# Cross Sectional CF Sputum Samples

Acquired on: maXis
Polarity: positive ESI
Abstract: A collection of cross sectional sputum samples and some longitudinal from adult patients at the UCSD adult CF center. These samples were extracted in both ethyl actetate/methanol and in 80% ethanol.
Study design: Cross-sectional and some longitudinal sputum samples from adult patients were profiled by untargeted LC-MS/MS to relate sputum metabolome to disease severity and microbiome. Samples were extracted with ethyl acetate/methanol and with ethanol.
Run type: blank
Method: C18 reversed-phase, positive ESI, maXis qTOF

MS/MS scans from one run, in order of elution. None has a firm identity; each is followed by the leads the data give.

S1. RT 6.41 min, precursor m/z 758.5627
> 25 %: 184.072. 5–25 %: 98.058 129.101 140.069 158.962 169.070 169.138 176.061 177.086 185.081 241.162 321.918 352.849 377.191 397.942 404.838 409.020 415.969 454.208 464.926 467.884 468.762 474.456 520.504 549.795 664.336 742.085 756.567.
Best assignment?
Best ion formula, uncertain: C42H81NO8P+. A better scan would help confirm this.

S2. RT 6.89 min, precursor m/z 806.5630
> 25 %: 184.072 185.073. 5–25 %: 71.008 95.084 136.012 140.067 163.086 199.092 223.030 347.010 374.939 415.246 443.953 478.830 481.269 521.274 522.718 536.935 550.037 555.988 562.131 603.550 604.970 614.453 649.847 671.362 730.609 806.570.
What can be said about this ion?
Best ion formula, uncertain: C44H82NNaO8P+. Another ion of the same compound would help confirm this.

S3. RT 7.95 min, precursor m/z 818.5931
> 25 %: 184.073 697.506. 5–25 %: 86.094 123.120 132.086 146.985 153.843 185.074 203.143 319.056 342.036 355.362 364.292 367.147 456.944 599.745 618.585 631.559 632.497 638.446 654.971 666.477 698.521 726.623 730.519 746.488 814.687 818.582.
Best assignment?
Best ion formula, uncertain: C44H85NO10P+. A better scan would help confirm this.

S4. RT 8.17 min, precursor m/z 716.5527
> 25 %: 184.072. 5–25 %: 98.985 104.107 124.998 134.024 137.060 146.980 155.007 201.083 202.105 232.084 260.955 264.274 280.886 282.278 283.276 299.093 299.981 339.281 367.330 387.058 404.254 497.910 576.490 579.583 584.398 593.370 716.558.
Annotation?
Best ion formula, uncertain: C40H79NO7P+. A better scan would help confirm this. Confidence 0.70.
Peaks: 98.985: H4O4P+ | 104.107: C5H14NO+ | 134.024: C7H4NO2+ | 137.060: C8H9O2+ | 282.278: C18H36NO+ | 404.254: C20H39NO5P+ | 716.558: C40H79NO7P+ (precursor)

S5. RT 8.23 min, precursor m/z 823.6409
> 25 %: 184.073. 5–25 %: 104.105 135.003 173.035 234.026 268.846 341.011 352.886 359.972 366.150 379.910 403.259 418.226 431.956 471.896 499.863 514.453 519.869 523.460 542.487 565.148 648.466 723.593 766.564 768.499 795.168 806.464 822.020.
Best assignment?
Best ion formula, uncertain: C48H89NO7P+. The selected precursor is its M+1 isotope peak.

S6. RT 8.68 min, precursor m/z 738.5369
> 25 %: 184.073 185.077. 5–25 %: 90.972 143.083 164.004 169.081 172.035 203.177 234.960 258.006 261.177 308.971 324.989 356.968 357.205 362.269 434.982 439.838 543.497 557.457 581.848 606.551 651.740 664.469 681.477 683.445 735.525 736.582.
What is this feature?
Best ion formula, uncertain: C40H78NNaO7P+. Another ion of the same compound would help confirm this.

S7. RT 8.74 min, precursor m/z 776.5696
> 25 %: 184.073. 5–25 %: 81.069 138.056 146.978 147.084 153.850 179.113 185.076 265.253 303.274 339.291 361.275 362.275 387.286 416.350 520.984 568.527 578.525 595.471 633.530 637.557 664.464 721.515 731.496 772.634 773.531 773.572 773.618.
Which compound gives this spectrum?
Unknown.

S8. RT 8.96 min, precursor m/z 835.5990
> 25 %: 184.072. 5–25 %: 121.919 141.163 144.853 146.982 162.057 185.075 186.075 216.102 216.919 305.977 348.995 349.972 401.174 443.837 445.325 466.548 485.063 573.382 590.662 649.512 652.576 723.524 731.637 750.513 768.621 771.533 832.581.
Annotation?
Best ion formula, uncertain: C48H85NO8P+. The selected precursor is its M+1 isotope peak.

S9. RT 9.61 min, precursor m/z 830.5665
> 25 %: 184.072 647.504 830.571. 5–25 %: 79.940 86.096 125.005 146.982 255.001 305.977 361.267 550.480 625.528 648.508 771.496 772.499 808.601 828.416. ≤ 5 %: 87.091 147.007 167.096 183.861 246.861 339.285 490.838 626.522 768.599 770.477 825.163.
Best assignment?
Ion C48H81NO8P+, likely [M+H]+ of C48H80NO8P; structure open. Class: Glycerophospholipids. Confidence 0.76.
Peaks: 86.096: C5H12N+ | 550.480: C34H64NO4+ | 771.496: C45H72O8P+ loss of C3H9N | 772.499: C45H73O8P+• | 830.571: C48H81NO8P+ (precursor)

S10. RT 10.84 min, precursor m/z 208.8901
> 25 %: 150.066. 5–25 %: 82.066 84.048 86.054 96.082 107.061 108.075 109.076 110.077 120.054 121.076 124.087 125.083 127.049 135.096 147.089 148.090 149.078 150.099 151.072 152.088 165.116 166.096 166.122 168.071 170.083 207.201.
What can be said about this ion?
Not annotated.

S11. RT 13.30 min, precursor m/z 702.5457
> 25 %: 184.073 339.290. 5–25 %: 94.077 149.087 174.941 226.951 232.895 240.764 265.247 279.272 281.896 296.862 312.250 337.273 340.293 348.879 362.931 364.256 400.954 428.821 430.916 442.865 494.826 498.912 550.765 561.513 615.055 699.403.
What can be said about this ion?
Best ion formula, uncertain: C39H77NO7P+. Confidence 0.57.
Peaks: 174.941: C4O6P+ | 337.273: C21H37O3+ | 339.290: C21H39O3+
